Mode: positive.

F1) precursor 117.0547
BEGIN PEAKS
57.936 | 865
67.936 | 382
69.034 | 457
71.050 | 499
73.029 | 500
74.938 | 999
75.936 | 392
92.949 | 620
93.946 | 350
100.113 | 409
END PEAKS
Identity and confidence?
Tentative composition C5H9O3+. Some main peaks are unassigned, so the spectrum may be mixed. Eluted at 0.2 min.

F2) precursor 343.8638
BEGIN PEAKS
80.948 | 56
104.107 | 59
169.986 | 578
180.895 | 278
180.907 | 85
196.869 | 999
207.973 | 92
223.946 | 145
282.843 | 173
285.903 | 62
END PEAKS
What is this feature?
Likely inorganic or metal-containing ion. Eluted at 0.3 min.

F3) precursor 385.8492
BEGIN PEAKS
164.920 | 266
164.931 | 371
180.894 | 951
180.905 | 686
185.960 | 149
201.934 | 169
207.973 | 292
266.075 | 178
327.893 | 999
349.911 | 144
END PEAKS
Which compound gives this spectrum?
Likely inorganic or metal-containing ion. Eluted at 0.3 min.

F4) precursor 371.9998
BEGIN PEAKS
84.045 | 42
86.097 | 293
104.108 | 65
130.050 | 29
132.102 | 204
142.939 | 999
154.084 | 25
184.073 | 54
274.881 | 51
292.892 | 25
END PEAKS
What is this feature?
Fragments with one fitting formula: 104.108 C5H14NO+, 86.097 C5H12N+. Eluted at 0.5 min.

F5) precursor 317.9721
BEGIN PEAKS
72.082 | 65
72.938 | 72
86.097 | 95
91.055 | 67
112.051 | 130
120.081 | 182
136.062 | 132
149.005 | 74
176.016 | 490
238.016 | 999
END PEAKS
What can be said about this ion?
Formula candidates: C10H7FNO6P2+, score 0.13. Neutral losses: SO3 to 238.016. Fragments with one fitting formula: 112.051 C4H6N3O+, 91.055 C7H7+, 86.097 C5H12N+, 72.082 C4H10N+. Eluted at 0.6 min.

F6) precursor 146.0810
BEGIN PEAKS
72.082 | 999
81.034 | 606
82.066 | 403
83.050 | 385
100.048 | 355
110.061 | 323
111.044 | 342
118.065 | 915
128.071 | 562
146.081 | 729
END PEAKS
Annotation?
Tentative composition C6H12NO3+. Eluted at 0.7 min.
Peak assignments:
m/z 72.082 C4H10N+ (loss of C2H2O3)
m/z 81.034 C5H5O+ (loss of CH7NO2)
m/z 82.066 C5H8N+ (loss of CH2O2 + H2O)
m/z 83.050 C5H7O+ (loss of CH5NO2)
m/z 110.061 C6H8NO+ (loss of 2 H2O)
m/z 111.044 C6H7O2+ (loss of H2O + NH3)
m/z 128.071 C6H10NO2+ (loss of H2O)
m/z 146.081 precursor

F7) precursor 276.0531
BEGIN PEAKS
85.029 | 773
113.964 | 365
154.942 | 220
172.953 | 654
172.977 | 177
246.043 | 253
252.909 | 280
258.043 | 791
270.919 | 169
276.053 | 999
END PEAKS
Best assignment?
Likely inorganic or metal-containing ion. Eluted at 1.4 min.

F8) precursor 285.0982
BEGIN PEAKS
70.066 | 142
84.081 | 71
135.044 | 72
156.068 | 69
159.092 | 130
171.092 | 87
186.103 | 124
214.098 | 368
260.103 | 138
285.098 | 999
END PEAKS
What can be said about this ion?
Fragments with one fitting formula: 171.092 C11H11N2+, 159.092 C10H11N2+, 84.081 C5H10N+, 70.066 C4H8N+. Often a marker: 159.092 (tryptophan immonium), 84.081 (lysine or pipecolate immonium), 70.066 (proline immonium); isomers are possible. Eluted at 2.1 min.

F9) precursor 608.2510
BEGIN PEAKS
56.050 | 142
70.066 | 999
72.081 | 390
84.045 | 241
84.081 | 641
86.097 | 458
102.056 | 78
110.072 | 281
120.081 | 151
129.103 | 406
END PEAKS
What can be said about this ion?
Formula candidates: C21H42N3O17+, score 0.18. Fragments with one fitting formula: 120.081 C8H10N+, 110.072 C5H8N3+, 102.056 C4H8NO2+, 86.097 C5H12N+, 84.081 C5H10N+, 84.045 C4H6NO+, 72.081 C4H10N+, 70.066 C4H8N+, 56.050 C3H6N+. Often a marker: 120.081 (phenylalanine immonium), 110.072 (histidine immonium), 86.097 (leucine or isoleucine immonium); isomers are possible. Eluted at 2.3 min.

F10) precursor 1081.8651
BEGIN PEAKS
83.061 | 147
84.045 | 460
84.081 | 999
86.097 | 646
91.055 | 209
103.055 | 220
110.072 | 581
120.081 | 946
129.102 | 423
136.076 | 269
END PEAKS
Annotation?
Fragments with one fitting formula: 120.081 C8H10N+, 110.072 C5H8N3+, 103.055 C8H7+, 91.055 C7H7+, 86.097 C5H12N+, 84.081 C5H10N+, 84.045 C4H6NO+, 83.061 C4H7N2+. Often a marker: 120.081 (phenylalanine immonium), 110.072 (histidine immonium), 91.055 (benzyl or tropylium); isomers are possible. Eluted at 2.5 min.

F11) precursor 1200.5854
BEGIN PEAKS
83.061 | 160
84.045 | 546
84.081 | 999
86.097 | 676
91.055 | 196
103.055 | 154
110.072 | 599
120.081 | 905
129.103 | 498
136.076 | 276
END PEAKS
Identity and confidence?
Fragments with one fitting formula: 120.081 C8H10N+, 110.072 C5H8N3+, 103.055 C8H7+, 91.055 C7H7+, 86.097 C5H12N+, 84.081 C5H10N+, 84.045 C4H6NO+, 83.061 C4H7N2+. Often a marker: 120.081 (phenylalanine immonium), 110.072 (histidine immonium), 91.055 (benzyl or tropylium); isomers are possible. Eluted at 2.6 min.

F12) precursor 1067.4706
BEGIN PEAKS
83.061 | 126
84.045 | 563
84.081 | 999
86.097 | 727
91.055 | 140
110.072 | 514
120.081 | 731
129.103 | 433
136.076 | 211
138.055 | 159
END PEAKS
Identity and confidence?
Fragments with one fitting formula: 120.081 C8H10N+, 110.072 C5H8N3+, 91.055 C7H7+, 86.097 C5H12N+, 84.081 C5H10N+, 84.045 C4H6NO+, 83.061 C4H7N2+. Often a marker: 120.081 (phenylalanine immonium), 110.072 (histidine immonium), 84.081 (lysine or pipecolate immonium); isomers are possible. Eluted at 2.7 min.

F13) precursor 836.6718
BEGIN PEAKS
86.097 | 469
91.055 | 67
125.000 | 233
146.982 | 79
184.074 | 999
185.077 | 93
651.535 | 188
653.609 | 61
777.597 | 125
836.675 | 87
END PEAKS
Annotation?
Fragments with one fitting formula: 91.055 C7H7+, 86.097 C5H12N+. Eluted at 3.6 min.

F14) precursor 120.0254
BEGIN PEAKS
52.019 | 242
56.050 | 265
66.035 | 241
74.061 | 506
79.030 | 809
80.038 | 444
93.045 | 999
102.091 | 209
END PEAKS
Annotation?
No confident match or formula. Eluted at 4.0 min.

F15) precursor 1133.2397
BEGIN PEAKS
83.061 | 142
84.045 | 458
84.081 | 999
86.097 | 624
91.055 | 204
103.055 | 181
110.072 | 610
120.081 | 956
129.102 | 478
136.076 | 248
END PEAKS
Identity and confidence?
Fragments with one fitting formula: 120.081 C8H10N+, 110.072 C5H8N3+, 103.055 C8H7+, 91.055 C7H7+, 86.097 C5H12N+, 84.081 C5H10N+, 84.045 C4H6NO+, 83.061 C4H7N2+. Often a marker: 120.081 (phenylalanine immonium), 110.072 (histidine immonium), 91.055 (benzyl or tropylium); isomers are possible. Eluted at 5.9 min.

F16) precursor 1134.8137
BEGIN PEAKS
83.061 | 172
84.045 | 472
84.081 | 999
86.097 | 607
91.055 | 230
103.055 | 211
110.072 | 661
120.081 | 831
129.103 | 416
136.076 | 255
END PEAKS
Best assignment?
Fragments with one fitting formula: 120.081 C8H10N+, 110.072 C5H8N3+, 103.055 C8H7+, 91.055 C7H7+, 86.097 C5H12N+, 84.081 C5H10N+, 84.045 C4H6NO+, 83.061 C4H7N2+. Often a marker: 120.081 (phenylalanine immonium), 110.072 (histidine immonium), 91.055 (benzyl or tropylium); isomers are possible. Eluted at 6.0 min.

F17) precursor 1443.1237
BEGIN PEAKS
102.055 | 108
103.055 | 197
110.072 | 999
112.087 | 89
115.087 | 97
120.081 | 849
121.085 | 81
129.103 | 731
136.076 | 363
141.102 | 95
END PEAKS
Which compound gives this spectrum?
Fragments with one fitting formula: 120.081 C8H10N+, 115.087 C5H11N2O+, 112.087 C5H10N3+, 110.072 C5H8N3+, 103.055 C8H7+, 102.055 C4H8NO2+. Often a marker: 120.081 (phenylalanine immonium), 110.072 (histidine immonium); isomers are possible. Eluted at 6.0 min.

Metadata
Organism or sample type: Mus musculus
Mass spectrometer: Q Exactive Plus
Sample: extract: methanol-water then dichloromethane-methanol; health: influenza; material: lung tissue; treatment: influenza A virus infection; latitude and longitude as deposited: 35.19 N, 97.44 W; method: C8 reverse phase, positive polarity, ddMS2, Q Exactive Plus
Data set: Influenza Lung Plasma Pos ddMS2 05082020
